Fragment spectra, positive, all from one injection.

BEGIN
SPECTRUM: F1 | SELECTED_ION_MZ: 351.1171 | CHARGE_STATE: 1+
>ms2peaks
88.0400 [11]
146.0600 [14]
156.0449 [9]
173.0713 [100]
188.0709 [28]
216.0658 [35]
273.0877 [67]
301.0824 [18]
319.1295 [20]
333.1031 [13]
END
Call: Tentative formulas, best first: C17H20FN2O3S+ 0.53; C16H19N2O7+ 0.18. If right, neutral C17H19FN2O3S, [M+H]+. If C17H20FN2O3S+: main product ions: 301.0824 C16H14FN2OS+, 273.0877 C15H14FN2S+, 216.0658 C12H10NO3+, 188.0709 C11H10NO2+, 173.0713 C10H9N2O+, 156.0449 C10H6NO+, 146.0600 C9H8NO+, 88.0400 C3H6NO2+. Retention time: 3.0 min.

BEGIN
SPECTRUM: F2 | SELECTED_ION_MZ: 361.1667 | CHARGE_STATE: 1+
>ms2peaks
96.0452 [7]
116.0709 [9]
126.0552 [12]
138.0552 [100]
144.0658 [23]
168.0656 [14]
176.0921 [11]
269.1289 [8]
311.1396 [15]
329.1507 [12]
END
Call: Low-mass fragments fit 144.0658 C6H10NO3+, 116.0709 C5H10NO2+, 96.0452 C5H6NO+. Retention time: 3.0 min.

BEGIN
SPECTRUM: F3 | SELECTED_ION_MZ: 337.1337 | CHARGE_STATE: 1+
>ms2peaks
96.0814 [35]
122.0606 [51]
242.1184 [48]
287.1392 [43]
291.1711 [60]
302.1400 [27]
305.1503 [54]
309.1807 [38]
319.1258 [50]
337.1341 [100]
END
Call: Low-mass fragments fit 96.0814 C6H10N+. Retention time: 2.9 min.

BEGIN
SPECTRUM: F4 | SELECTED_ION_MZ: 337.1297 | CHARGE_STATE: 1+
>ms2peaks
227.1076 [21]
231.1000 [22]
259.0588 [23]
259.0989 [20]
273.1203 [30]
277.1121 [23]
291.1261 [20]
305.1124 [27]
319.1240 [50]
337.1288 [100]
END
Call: Best ion formula, uncertain: C17H21O7+. This scan alone may not settle the call. Estimated probability 0.83. Retention time: 3.1 min.
Peak assignments: 227.1076 C15H15O2+ (C2H6O5 lost) | 259.0989 C15H15O4+ (C2H6O3 lost) | 337.1288 C17H21O7+ precursor

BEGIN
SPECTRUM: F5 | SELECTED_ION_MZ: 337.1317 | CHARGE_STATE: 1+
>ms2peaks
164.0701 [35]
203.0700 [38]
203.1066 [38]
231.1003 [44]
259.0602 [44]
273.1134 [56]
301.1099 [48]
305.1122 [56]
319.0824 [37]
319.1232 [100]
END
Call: Neutral losses: H2O to 319.1232. Retention time: 3.2 min.

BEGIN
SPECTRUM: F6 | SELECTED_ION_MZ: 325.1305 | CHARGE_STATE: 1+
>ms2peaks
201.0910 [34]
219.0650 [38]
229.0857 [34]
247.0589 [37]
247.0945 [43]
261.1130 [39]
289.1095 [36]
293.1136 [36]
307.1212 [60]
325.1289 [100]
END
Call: Reads as calcium adduct ion (CaC13H26O5Na+). Estimated probability 0.57. Retention time: 3.2 min.

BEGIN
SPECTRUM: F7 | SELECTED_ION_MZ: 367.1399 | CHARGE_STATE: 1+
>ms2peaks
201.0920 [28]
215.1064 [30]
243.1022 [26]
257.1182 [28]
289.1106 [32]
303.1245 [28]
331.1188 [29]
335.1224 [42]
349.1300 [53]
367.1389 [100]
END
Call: Ion C18H23O8+, likely [M+H]+ of C18H22O8; structure open. Estimated probability 0.82. Retention time: 3.2 min.
Peak assignments: 201.0920 C13H13O2+ (C5H10O6 lost) | 215.1064 C14H15O2+ (C4H8O6 lost) | 243.1022 C15H15O3+ (C3H8O5 lost) | 257.1182 C16H17O3+ (C2H6O5 lost) | 303.1245 C17H19O5+ (CH2O2 + H2O lost) | 331.1188 C18H19O6+ (2 H2O lost) | 349.1300 C18H21O7+ (H2O lost) | 367.1389 C18H23O8+ precursor

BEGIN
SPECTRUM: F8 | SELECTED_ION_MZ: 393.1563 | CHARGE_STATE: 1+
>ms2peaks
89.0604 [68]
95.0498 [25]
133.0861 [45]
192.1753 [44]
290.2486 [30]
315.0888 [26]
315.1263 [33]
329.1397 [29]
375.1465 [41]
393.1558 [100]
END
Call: Ion C20H25O8+, likely [M+H]+ of C20H24O8; structure open. This scan alone may not settle the call. Estimated probability 0.76. Retention time: 3.4 min.
Peak assignments: 89.0604 C4H9O2+ | 95.0498 C6H7O+ | 133.0861 C6H13O3+ | 315.0888 C17H15O6+ (C3H10O2 lost) | 329.1397 C19H21O5+ (CH2O2 + H2O lost) | 375.1465 C20H23O7+ (H2O lost) | 393.1558 C20H25O8+ precursor

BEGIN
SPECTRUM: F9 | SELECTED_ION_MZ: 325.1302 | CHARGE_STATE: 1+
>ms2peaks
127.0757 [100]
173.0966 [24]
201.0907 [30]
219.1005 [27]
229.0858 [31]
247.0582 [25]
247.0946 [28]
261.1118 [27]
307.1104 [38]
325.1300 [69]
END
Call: Reads as calcium adduct ion (CaC13H26O5Na+). Estimated probability 0.60. Retention time: 3.1 min.

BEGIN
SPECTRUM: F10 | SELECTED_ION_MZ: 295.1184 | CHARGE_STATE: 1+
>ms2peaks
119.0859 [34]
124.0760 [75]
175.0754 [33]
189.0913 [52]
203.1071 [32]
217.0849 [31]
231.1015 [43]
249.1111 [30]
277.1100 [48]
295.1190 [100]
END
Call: Ion C15H19O6+, likely [M+H]+ of C15H18O6; structure open. This scan alone may not settle the call. Estimated probability 0.78. Retention time: 3.1 min.
Peak assignments: 119.0859 C9H11+ (C6H8O6 lost) | 175.0754 C11H11O2+ (C4H8O4 lost) | 189.0913 C12H13O2+ (C3H6O4 lost) | 203.1071 C13H15O2+ (C2H4O4 lost) | 231.1015 C14H15O3+ (CH2O2 + H2O lost) | 295.1190 C15H19O6+ precursor

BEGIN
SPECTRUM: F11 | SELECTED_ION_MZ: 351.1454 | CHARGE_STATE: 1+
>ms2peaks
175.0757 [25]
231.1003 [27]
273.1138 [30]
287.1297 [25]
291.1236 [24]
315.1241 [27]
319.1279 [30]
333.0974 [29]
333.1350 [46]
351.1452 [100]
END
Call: Ion C18H23O7+, likely [M+H]+ of C18H22O7; structure open. This scan alone may not settle the call. Estimated probability 0.85. Retention time: 3.4 min.
Candidates for C18H22O7 [M+H]+, with the chance of each: CCc1oc(=O)cc2c1CC1OC(=O)C3(C)C(O)C(O)C(O)C2(C)C13 0.06 | CC(C)c1oc(=O)cc2c1C(O)C1OC(=O)C3CC(O)C(O)C2(C)C31 0.05 | CC1C(=O)OC2CC34C5CC(C(C)(C)C)C3C(=O)OC4(C(=O)O5)C21O 0.03 | other 0.86
Peak assignments: 175.0757 C11H11O2+ (C7H12O5 lost) | 273.1138 C16H17O4+ (C2H6O3 lost) | 287.1297 C17H19O4+ (CH2O2 + H2O lost) | 291.1236 C16H19O5+ (C2H4O2 lost) | 315.1241 C18H19O5+ (2 H2O lost) | 333.1350 C18H21O6+ (H2O lost) | 351.1452 C18H23O7+ precursor

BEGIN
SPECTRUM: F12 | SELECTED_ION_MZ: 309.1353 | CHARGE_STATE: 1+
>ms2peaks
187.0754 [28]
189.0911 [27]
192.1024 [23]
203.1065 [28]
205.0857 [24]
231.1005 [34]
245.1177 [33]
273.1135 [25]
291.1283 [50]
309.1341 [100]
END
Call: Reads as calcium adduct ion (CaC13H26O4Na+). Estimated probability 0.61. Retention time: 3.2 min.

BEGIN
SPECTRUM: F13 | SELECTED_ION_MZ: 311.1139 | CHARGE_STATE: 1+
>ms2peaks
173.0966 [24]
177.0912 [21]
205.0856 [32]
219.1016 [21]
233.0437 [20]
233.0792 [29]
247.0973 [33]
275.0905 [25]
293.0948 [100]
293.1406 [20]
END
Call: Unknown. Retention time: 3.0 min.

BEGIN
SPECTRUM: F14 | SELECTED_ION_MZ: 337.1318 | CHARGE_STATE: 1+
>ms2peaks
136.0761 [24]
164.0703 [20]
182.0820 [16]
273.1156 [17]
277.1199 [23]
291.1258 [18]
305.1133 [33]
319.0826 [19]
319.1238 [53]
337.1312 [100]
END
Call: Neutral losses: H2O to 319.1238, CH2O2 + H2O to 273.1156. Retention time: 3.1 min.

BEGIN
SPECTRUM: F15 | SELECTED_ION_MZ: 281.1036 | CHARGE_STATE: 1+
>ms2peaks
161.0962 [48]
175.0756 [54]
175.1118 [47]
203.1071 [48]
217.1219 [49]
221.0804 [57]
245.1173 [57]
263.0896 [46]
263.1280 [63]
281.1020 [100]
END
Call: Ion formula C14H17O6+; adduct and structure open. Estimated probability 0.94. Retention time: 3.2 min.
Peak assignments: 161.0962 C11H13O+ (C3H4O5 lost) | 175.0756 C11H11O2+ (C3H6O4 lost) | 175.1118 C12H15O+ (C2H2O5 lost) | 203.1071 C13H15O2+ (CH2O4 lost) | 281.1020 C14H17O6+ precursor

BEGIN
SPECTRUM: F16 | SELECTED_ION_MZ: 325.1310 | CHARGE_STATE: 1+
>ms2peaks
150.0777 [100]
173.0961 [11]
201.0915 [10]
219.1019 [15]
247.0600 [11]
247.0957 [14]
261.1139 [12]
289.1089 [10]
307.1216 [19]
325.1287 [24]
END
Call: Ion C16H21O7+, likely [M+H]+ of C16H20O7; structure open. Retention time: 3.3 min.

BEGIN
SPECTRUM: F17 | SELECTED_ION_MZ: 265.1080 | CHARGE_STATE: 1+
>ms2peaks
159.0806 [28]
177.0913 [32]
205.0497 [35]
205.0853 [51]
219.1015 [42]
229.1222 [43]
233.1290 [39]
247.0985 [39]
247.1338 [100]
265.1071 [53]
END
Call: Best ion formula, uncertain: C14H17O5+. This scan alone may not settle the call. Estimated probability 0.86. Retention time: 3.3 min.
Peak assignments: 159.0806 C11H11O+ (C3H6O4 lost) | 177.0913 C11H13O2+ (C3H4O3 lost) | 205.0497 C11H9O4+ (C3H8O lost) | 219.1015 C13H15O3+ (CH2O2 lost) | 247.0985 C14H15O4+ (H2O lost) | 265.1071 C14H17O5+ precursor

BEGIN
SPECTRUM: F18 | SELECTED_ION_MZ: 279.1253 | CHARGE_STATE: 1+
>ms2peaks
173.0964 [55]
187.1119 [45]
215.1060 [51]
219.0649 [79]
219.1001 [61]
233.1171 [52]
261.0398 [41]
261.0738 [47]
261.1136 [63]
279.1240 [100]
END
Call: No confident match or formula. Retention time: 3.3 min.

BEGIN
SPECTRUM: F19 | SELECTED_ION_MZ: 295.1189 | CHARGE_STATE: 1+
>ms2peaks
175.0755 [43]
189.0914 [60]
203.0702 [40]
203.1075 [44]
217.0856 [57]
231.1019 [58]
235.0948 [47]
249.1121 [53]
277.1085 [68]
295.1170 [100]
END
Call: Ion C15H19O6+, likely [M+H]+ of C15H18O6; structure open. Estimated probability 0.89. Retention time: 3.3 min.
Candidates for C15H18O6 [M+H]+, with the chance of each: Merrilactone A, CC12OC3C4(C)C(=O)OCC4(C)C4(CC1O)OC(=O)CC324 0.10 | other 0.90
Peak assignments: 175.0755 C11H11O2+ (C4H8O4 lost) | 189.0914 C12H13O2+ (C3H6O4 lost) | 203.0702 C12H11O3+ (C3H8O3 lost) | 203.1075 C13H15O2+ (C2H4O4 lost) | 231.1019 C14H15O3+ (CH2O2 + H2O lost) | 249.1121 C14H17O4+ (CH2O2 lost) | 277.1085 C15H17O5+ (H2O lost) | 295.1170 C15H19O6+ precursor

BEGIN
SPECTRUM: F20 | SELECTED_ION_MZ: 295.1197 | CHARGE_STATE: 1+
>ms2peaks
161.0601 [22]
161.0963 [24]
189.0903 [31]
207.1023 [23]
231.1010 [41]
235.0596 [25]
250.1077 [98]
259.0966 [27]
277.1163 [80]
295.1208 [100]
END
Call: Likely metal adduct ion. Estimated probability 0.61. Retention time: 3.0 min.

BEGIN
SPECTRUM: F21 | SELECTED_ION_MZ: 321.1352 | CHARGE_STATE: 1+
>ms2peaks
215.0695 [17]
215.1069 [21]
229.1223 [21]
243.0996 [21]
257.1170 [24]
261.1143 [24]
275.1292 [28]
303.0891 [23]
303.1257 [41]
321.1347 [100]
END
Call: Ion C17H21O6+, likely [M+H]+ of C17H20O6; structure open. Estimated probability 0.78. Retention time: 3.4 min.
Peak assignments: 215.1069 C14H15O2+ (C3H6O4 lost) | 229.1223 C15H17O2+ (C2H4O4 lost) | 257.1170 C16H17O3+ (CH2O2 + H2O lost) | 261.1143 C15H17O4+ (C2H4O2 lost) | 275.1292 C16H19O4+ (CH2O2 lost) | 303.1257 C17H19O5+ (H2O lost) | 321.1347 C17H21O6+ precursor

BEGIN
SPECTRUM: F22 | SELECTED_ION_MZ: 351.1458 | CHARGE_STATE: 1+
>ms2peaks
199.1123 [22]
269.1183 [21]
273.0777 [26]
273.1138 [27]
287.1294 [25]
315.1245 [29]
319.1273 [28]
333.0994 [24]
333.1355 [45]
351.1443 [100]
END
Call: Best ion formula, uncertain: C18H23O7+. Estimated probability 0.79. Retention time: 3.3 min.
Peak assignments: 199.1123 C14H15O+ (C4H8O6 lost) | 269.1183 C17H17O3+ (CH6O4 lost) | 273.0777 C15H13O5+ (C3H10O2 lost) | 273.1138 C16H17O4+ (C2H6O3 lost) | 287.1294 C17H19O4+ (CH2O2 + H2O lost) | 315.1245 C18H19O5+ (2 H2O lost) | 333.1355 C18H21O6+ (H2O lost) | 351.1443 C18H23O7+ precursor

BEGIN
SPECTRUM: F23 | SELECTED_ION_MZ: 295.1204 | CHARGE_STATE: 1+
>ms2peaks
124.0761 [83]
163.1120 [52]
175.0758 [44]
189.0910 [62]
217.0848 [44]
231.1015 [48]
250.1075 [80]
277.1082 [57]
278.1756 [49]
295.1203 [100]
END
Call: No annotation. Retention time: 3.1 min.

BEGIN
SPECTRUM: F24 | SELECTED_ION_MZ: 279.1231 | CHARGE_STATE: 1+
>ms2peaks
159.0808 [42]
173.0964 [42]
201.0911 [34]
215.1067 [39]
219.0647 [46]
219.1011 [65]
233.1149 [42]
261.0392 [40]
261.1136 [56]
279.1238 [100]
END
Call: Ion formula C15H19O5+; adduct and structure open. Estimated probability 1.00. Retention time: 3.3 min.
Peak assignments: 159.0808 C11H11O+ (C4H8O4 lost) | 173.0964 C12H13O+ (C3H6O4 lost) | 201.0911 C13H13O2+ (C2H6O3 lost) | 215.1067 C14H15O2+ (CH2O2 + H2O lost) | 261.1136 C15H17O4+ (H2O lost) | 279.1238 C15H19O5+ precursor

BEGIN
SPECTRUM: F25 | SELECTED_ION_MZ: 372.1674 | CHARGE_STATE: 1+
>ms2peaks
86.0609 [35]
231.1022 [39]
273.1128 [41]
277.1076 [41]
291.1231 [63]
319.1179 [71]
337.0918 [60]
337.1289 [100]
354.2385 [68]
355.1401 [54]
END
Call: Likely metal adduct ion. Estimated probability 0.59. Retention time: 3.1 min.

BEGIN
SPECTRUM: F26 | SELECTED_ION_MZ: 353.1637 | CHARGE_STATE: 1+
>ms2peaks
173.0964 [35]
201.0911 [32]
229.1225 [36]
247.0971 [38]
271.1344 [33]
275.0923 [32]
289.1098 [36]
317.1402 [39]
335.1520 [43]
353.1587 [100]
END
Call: Reads as calcium adduct ion (CaC17H29O5+). Estimated probability 0.65. Retention time: 3.3 min.

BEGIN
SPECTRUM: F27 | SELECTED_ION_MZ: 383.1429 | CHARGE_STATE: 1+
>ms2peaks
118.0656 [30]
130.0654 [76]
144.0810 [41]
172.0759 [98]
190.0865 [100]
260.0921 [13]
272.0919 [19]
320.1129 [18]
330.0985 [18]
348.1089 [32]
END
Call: Low-mass fragments fit 144.0810 C10H10N+, 130.0654 C9H8N+, 118.0656 C8H8N+. Commonly read as 130.0654 (indole methylene), though other structures fit. Tentative formulas, best first: C17H23N2O8+ 0.27. Retention time: 3.0 min.

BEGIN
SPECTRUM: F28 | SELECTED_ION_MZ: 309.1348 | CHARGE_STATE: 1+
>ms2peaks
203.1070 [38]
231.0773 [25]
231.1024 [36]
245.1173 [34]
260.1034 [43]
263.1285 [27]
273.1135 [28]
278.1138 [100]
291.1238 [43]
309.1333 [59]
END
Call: Likely metal adduct ion. Estimated probability 0.59. Retention time: 3.4 min.

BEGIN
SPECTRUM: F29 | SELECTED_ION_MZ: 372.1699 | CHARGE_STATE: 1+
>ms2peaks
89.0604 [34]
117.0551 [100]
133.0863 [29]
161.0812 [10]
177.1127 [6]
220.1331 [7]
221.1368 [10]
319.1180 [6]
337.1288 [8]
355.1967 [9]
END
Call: Low-mass fragments fit 117.0551 C5H9O3+, 89.0604 C4H9O2+. Commonly read as 89.0604 (polyethylene glycol unit), though other structures fit. Retention time: 3.1 min.

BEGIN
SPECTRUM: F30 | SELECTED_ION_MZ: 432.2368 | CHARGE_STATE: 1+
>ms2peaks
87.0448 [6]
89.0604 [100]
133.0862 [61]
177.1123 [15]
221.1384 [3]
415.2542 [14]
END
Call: Low-mass fragments fit 89.0604 C4H9O2+, 87.0448 C4H7O2+. Commonly read as 89.0604 (polyethylene glycol unit), though other structures fit. Retention time: 3.0 min.

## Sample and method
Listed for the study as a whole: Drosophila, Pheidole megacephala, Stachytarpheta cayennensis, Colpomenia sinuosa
Mass spectrometer: Q Exactive
Preparation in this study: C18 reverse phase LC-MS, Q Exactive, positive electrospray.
Run details: latitude and longitude as deposited: 21.62 N, 158.02 W; method: C18 reverse phase, positive mode, Q Exactive; extract: methanol (100%); material: seawater dissolved organic matter
Study: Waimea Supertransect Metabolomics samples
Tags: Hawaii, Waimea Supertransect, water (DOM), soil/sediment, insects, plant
